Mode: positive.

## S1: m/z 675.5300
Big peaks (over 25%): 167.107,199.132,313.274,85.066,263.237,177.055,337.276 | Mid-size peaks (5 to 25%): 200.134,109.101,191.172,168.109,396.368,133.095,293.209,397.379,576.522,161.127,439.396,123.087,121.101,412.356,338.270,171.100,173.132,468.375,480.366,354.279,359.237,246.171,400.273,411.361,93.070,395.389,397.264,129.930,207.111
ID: By mass alone: 173.132 C13H17+, 109.101 C8H13+, 93.070 C7H9+. Elutes at 1051 s.

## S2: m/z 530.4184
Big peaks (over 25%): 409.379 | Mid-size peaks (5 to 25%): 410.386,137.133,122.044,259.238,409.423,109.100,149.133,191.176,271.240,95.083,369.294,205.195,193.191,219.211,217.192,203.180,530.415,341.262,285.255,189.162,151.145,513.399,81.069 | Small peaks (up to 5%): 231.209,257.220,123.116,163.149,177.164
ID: Best ion formula, uncertain: C31H57NNaO4+. This ion alone may not settle the call. Elutes at 1062 s.
Assigned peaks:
  530.415 C31H57NNaO4+ (precursor)
  369.294 C20H42NaO4+
  231.209 C17H27+
  219.211 C16H27+
  205.195 C15H25+
  177.164 C13H21+
  123.116 C9H15+
  122.044 C3H8NO4+
  109.100 C8H13+
  81.069 C6H9+

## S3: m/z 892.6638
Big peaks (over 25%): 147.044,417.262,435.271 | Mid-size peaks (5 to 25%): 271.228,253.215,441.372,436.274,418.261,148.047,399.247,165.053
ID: Best ion formula, uncertain: C55H90NO8+. Elutes at 1047 s.
Assigned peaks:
  441.372 C30H49O2+
  435.271 C25H39O6+
  417.262 C25H37O5+
  271.228 C19H29N+•
  253.215 C16H29O2+
  165.053 C9H9O3+
  147.044 C9H7O2+

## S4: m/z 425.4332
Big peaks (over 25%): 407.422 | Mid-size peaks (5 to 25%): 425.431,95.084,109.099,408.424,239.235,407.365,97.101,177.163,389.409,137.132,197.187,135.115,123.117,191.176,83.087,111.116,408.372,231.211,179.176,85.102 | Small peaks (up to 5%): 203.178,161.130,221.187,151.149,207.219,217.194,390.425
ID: C28H57O2+; most likely C28H56O2 as [M+H]+. No structure assigned. Class: Fatty Acyls. This scan alone may not settle the call. Elutes at 1052 s.
Assigned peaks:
  425.431 C28H57O2+ (precursor)
  407.422 C28H55O+ (H2O lost)
  239.235 C16H31O+
  177.163 C13H21+
  137.132 C10H17+
  135.115 C10H15+
  111.116 C8H15+
  97.101 C7H13+
  95.084 C7H11+

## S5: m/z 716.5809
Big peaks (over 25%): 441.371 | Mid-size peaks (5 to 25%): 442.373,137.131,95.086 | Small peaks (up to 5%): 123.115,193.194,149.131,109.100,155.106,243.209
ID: C44H78NO6+; most likely C44H74O6 as [M+NH4]+. No structure assigned. Elutes at 1063 s.
Assigned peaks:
  441.371 C30H49O2+
  243.209 C18H27+
  193.194 C14H25+
  155.106 C9H15O2+
  137.131 C10H17+
  123.115 C9H15+
  109.100 C8H13+
  95.086 C7H11+

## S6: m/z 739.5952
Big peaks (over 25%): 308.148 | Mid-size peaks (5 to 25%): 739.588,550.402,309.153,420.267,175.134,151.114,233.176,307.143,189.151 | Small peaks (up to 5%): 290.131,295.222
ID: Best ion formula, uncertain: C46H79N2O5+. This ion alone may not settle the call. Elutes at 1048 s.
Assigned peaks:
  739.588 C46H79N2O5+ (precursor)
  550.402 C36H54O4+•
  308.148 C16H22NO5+
  307.143 C19H19N2O2+
  295.222 C13H31N2O5+

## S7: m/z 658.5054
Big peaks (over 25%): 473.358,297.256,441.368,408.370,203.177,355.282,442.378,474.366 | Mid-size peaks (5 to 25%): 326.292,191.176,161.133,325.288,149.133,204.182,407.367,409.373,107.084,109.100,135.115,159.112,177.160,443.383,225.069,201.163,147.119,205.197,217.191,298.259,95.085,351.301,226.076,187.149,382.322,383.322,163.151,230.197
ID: By mass alone: 109.100 C8H13+, 107.084 C8H11+, 95.085 C7H11+. Elutes at 1062 s.

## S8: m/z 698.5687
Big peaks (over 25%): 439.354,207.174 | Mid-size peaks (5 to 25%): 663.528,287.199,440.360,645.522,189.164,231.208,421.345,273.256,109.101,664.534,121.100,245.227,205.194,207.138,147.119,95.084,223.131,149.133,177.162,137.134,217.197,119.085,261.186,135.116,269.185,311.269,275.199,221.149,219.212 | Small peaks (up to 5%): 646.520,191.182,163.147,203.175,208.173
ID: C44H76NO5+; most likely C44H72O5 as [M+NH4]+. No structure assigned. Elutes at 1044 s.
Assigned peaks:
  663.528 C44H71O4+ (H2O + NH3 lost)
  646.520 C43H68NO3+ (CH8O2 lost)
  645.522 C44H69O3+ (2 H2O + NH3 lost)
  439.354 C30H47O2+
  421.345 C30H45O+
  287.199 C19H27O2+
  275.199 C18H27O2+
  273.256 C20H33+
  245.227 C18H29+
  231.208 C17H27+
  223.131 C13H19O3+
  207.174 C14H23O+
  207.138 C13H19O2+
  205.194 C15H25+
  189.164 C14H21+
  163.147 C12H19+
  135.116 C10H15+
  119.085 C9H11+
  109.101 C8H13+
  95.084 C7H11+

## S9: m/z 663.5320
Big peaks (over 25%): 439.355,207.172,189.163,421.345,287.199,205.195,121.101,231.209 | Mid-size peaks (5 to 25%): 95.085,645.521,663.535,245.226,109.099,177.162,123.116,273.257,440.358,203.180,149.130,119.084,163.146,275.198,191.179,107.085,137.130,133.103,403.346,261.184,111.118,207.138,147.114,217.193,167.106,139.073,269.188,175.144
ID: Mass differences fit H2O to 645.521. By mass alone: 123.116 C9H15+, 107.085 C8H11+, 95.085 C7H11+. Ranked ion formulas (unconfirmed): C42H72NaO4+ (score 0.08, explains 89%). Elutes at 1045 s.

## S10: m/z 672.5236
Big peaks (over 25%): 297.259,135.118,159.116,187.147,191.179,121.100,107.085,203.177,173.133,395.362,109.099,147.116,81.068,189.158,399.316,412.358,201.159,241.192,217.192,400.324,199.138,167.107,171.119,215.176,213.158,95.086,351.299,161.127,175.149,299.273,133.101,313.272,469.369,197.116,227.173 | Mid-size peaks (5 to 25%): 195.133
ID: By mass alone: 167.107 C10H15O2+, 159.116 C12H15+, 147.116 C11H15+, 107.085 C8H11+, 95.086 C7H11+. Elutes at 1049 s.

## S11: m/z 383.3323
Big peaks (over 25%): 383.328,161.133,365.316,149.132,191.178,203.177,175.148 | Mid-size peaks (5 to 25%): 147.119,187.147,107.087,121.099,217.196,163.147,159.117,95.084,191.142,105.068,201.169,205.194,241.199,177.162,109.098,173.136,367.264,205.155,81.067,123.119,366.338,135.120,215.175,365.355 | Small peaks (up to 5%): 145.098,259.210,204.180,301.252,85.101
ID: Ion formula C27H43O+; adduct and structure open. Elutes at 1046 s.

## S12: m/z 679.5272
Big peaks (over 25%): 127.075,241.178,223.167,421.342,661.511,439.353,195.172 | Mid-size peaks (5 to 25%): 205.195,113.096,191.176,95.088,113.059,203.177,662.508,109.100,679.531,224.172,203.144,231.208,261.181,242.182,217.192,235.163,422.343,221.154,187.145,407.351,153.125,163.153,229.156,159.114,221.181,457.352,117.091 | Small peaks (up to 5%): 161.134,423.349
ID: Best ion formula, uncertain: C44H71O5+. This ion alone may not settle the call. Elutes at 1054 s.
Assigned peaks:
  679.531 C44H71O5+ (precursor)
  439.353 C30H47O2+
  421.342 C30H45O+
  407.351 C26H47O3+
  241.178 C14H25O3+
  231.208 C17H27+
  221.154 C14H21O2+
  205.195 C15H25+
  203.177 C15H23+
  195.172 C13H23O+
  127.075 C7H11O2+
  117.091 C6H13O2+
  113.096 C7H13O+
  113.059 C6H9O2+
  109.100 C8H13+

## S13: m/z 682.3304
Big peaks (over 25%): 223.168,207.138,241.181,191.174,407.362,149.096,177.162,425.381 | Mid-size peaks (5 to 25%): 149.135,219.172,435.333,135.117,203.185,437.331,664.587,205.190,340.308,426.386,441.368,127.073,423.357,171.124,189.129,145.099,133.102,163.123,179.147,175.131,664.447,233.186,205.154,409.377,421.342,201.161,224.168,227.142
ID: By mass alone: 149.096 C10H13O+, 135.117 C10H15+. Elutes at 1062 s.

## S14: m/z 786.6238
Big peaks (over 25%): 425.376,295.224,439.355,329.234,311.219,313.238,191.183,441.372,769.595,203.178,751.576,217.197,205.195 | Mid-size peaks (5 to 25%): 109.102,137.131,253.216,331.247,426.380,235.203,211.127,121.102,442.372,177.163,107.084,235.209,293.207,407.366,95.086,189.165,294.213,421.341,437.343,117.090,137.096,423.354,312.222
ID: Mass differences fit NH3 to 769.595. By mass alone: 137.131 C10H17+, 137.096 C9H13O+, 95.086 C7H11+. Elutes at 1043 s.

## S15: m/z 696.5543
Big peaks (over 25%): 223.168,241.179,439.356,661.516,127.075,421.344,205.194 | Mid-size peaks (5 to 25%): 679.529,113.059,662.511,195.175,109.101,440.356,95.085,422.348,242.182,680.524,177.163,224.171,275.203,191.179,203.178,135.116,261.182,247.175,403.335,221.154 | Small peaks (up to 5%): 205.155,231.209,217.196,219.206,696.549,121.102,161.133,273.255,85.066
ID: C44H74NO5+; most likely C44H70O5 as [M+NH4]+. No structure assigned. Elutes at 1053 s.
Assigned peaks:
  696.549 C44H74NO5+ (precursor)
  680.524 C43H70NO5+ (CH4 lost)
  679.529 C44H71O5+ (NH3 lost)
  662.511 C43H68NO4+ (CH6O lost)
  661.516 C44H69O4+ (H2O + NH3 lost)
  439.356 C30H47O2+
  421.344 C30H45O+
  403.335 C30H43+
  273.255 C20H33+
  241.179 C14H25O3+
  231.209 C17H27+
  223.168 C14H23O2+
  221.154 C14H21O2+
  205.194 C15H25+
  203.178 C15H23+
  191.179 C14H23+
  177.163 C13H21+
  135.116 C10H15+
  127.075 C7H11O2+
  113.059 C6H9O2+
  109.101 C8H13+
  95.085 C7H11+

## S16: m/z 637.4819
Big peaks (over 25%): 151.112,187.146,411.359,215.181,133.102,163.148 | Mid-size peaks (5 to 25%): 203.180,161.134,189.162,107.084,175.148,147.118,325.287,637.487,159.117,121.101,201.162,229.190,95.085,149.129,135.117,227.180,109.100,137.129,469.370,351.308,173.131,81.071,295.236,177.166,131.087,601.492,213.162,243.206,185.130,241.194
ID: By mass alone: 173.131 C13H17+, 163.148 C12H19+, 135.117 C10H15+, 109.100 C8H13+, 95.085 C7H11+. Elutes at 1048 s.

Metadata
Sample origin: Euphorbia myrsinites
Mass spectrometer: Maxis II q-TOF
Preparation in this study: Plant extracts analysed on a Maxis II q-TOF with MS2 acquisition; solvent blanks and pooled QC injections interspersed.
Study: Various plant parts
Repository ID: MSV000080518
